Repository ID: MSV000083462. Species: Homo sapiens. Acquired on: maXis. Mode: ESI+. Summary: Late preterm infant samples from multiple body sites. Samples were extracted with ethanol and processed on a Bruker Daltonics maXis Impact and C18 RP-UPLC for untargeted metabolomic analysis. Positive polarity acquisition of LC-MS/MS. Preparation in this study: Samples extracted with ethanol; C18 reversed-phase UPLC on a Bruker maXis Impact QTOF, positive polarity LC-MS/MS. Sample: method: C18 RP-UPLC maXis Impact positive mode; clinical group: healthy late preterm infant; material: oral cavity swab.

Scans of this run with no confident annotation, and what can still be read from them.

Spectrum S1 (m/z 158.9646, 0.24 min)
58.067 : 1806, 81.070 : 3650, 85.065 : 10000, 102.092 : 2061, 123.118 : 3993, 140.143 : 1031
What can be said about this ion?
No confident match or formula.

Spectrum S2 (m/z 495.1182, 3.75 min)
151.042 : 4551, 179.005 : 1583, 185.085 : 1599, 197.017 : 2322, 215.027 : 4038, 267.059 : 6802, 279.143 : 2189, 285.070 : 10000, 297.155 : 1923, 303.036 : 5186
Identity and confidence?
Formula candidates: C20H23N4O9S+ 0.10.

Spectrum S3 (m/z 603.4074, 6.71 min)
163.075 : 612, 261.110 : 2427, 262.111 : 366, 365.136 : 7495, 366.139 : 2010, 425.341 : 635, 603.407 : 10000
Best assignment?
Best ion formula, uncertain: C30H60NaO10+. Another ion of the same compound would help confirm this.

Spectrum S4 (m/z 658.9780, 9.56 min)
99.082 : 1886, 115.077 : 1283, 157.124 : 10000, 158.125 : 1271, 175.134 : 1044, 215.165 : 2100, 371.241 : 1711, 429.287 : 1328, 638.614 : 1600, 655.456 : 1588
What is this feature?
Fragments with one fitting formula: 157.124 C9H17O2+, 99.082 C6H11O+.
